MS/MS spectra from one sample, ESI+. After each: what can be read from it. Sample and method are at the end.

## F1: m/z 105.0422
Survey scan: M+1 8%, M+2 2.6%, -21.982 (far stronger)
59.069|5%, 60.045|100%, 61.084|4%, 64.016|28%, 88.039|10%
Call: Ion formula C4H6N2Na+; adduct and structure open. This ion alone may not settle the call. Some main peaks are unassigned, so the spectrum may be mixed. Retention time: 730 s. CE 53.

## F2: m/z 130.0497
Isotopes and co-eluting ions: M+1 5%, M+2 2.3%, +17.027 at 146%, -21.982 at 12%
57.058|5%, 58.066|6% <C3H8N+ loss of C2O3>, 68.050|22% <C4H6N+ loss of CH2O3>, 69.070|16%, 74.024|43% <C2H4NO2+ loss of C3H4O>,
86.060|22% <C4H8NO+ loss of CO2>, 86.097|100%, 87.056|11%, 90.055|52%
Call: Ion formula C5H8NO3+; adduct and structure open. Confidence 1.00. Retention time: 734 s. CE 53.

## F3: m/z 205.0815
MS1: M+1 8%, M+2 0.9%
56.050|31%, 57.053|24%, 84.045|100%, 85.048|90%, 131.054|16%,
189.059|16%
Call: Likely formula C7H12N2O5 ([M+H]+, ion C7H13N2O5+). Retention time: 757 s. CE 53.

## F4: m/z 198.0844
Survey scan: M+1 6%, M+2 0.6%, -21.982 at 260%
70.065|100% <C4H8N+>, 74.097|18% <C4H12N+>, 80.917|15%, 91.952|28%, 115.087|19% <C5H11N2O+ loss of CH2NNaO2>,
139.057|18%, 153.021|17%
Call: [M+Na]+ of C6H13N3O3, probably Citrulline, NC(=O)NCCCC(N)C(=O)O. Likely class: Carboxylic acids and derivatives. This ion alone may not settle the call. Confidence 0.80. Retention time: 764 s. CE 53.

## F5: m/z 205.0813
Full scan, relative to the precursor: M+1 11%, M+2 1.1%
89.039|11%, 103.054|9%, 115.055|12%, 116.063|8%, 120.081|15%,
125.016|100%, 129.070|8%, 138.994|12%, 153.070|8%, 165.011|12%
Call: Ion formula C7H13N2O5+; adduct and structure open. This scan alone may not settle the call. Some main peaks are unassigned, so the spectrum may be mixed. Retention time: 767 s. CE 53.

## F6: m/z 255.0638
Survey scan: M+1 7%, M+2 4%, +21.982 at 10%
56.050|57% <C3H6N+>, 60.081|36% <C3H10N+>, 84.045|100% <C4H6NO+>, 85.048|87%, 126.022|68% <C2H8NO3S+>,
127.024|32%, 165.042|36%, 193.036|29%, 231.781|22%, 239.041|31%
Call: [M+H]+ of C7H14N2O6S, probably Glutaurine, NC(CCC(=O)NCCS(=O)(=O)O)C(=O)O. Likely class: Carboxylic acids and derivatives. Confidence 0.73. Retention time: 801 s. CE 53.
Candidates for C7H14N2O6S [M+H]+, with the chance of each: Glutaurine, NC(CCC(=O)NCCS(=O)(=O)O)C(=O)O (73%) | 4-amino-5-oxo-5-(2-sulfoethylamino)pentanoic acid, NC(CCC(=O)O)C(=O)NCCS(=O)(=O)O (6%) | not listed (21%)

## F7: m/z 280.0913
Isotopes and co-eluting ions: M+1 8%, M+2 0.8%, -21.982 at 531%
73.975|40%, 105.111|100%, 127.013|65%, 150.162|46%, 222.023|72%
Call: Ion formula C8H20NNaO6P+; adduct and structure open. This scan alone may not settle the call. Some main peaks are unassigned, so the spectrum may be mixed. Retention time: 831 s. CE 53.

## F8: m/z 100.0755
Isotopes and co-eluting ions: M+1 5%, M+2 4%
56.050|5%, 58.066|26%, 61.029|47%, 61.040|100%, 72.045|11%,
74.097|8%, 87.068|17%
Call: Ion formula C5H10NO+; adduct and structure open. Some main peaks are unassigned, so the spectrum may be mixed. Retention time: 857 s. CE 53.

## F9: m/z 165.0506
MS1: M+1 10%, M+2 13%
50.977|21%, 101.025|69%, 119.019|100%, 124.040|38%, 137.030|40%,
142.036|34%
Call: Likely magnesium adduct ion: MgC6H9N2O2+. This scan alone may not settle the call. Confidence 0.79. Retention time: 883 s. CE 53.

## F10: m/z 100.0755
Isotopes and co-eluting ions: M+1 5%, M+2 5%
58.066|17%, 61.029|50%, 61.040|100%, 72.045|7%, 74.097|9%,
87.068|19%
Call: Ion formula C5H10NO+; adduct and structure open. Some main peaks are unassigned, so the spectrum may be mixed. Retention time: 903 s. CE 53.

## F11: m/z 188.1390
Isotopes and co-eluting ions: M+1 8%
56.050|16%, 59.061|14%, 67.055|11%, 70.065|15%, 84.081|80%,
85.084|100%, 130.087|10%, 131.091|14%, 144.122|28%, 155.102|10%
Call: Ion formula C8H18N3O2+; adduct and structure open. Some main peaks are unassigned, so the spectrum may be mixed. Retention time: 916 s. CE 53.

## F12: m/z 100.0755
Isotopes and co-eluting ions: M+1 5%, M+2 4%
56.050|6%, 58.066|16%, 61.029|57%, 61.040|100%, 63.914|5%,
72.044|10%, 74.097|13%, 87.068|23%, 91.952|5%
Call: Ion formula C5H10NO+; adduct and structure open. Some main peaks are unassigned, so the spectrum may be mixed. Retention time: 930 s. CE 53.

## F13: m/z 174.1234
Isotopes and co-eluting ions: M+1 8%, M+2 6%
59.061|10% <C2H7N2+>, 70.065|100% <C4H8N+>, 91.950|4%, 116.071|16% <C5H10NO2+ loss of C2H6N2>, 166.997|3%,
174.126|7% <C7H16N3O2+ (precursor)>
Call: [M+H]+ of C7H15N3O2; best candidate, uncertain: NIO, CC(=N)NCCCC(N)C(=O)O. Likely class: Carboxylic acids and derivatives. Confidence 0.62. Retention time: 939 s. CE 53.
Candidates for C7H15N3O2 [M+H]+, with the chance of each: NIO, CC(=N)NCCCC(N)C(=O)O (62%) | 5-amino-2-(2-aminoethylideneamino)pentanoic acid, NCC=NC(CCCN)C(=O)O (3%) | not listed (35%)

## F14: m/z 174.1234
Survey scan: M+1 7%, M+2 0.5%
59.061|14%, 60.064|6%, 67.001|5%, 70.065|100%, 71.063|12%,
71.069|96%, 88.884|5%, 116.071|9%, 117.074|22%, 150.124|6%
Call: Tentatively NIO, CC(=N)NCCCC(N)C(=O)O or a related isomer (C7H15N3O2, [M+H]+). Some main peaks are unassigned, so the spectrum may be mixed. Retention time: 946 s. CE 53.

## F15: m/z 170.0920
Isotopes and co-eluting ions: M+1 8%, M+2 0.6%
55.055|37% <C4H7+>, 56.050|38% <C3H6N+>, 72.045|65% <C3H6NO+ loss of C4H6N2O>, 82.048|22%, 83.061|29% <C4H7N2+ loss of C3H5NO2>,
84.064|35%, 84.081|22% <C5H10N+ loss of C2H2N2O2>, 96.069|34%, 97.072|36%, 125.091|100%
Call: Likely formula C7H11N3O2 ([M+H]+, ion C7H12N3O2+). Likely class: Carboxylic acids and derivatives. Confidence 0.80. Retention time: 949 s. CE 53.
Candidates, with the chance of each: 1-Methyl-L-histidine, Cn1cnc(CC(N)C(=O)O)c1 as [M+H]+ (38%) | 3-methylhistidine, C[n+]1c[nH]cc1CC(N)C(=O)O as [M+H]+ (7%) | N-Methylhistidine, CNC(Cc1cnc[nH]1)C(=O)O as [M+H]+ (3%) | not listed (52%)

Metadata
Sample origin: Rattus norvegicus
MS platform: Thermo Q Exactive Orbitrap
Sample metadata: time: 3 weeks treatment; treatment: fluoxetine; dose: 15 mg/kg/day; material: serum; health: control (group housed); chromatography: HILIC; SeQuant ZIC-HILIC (150 x 2.1mm,5um)
Project: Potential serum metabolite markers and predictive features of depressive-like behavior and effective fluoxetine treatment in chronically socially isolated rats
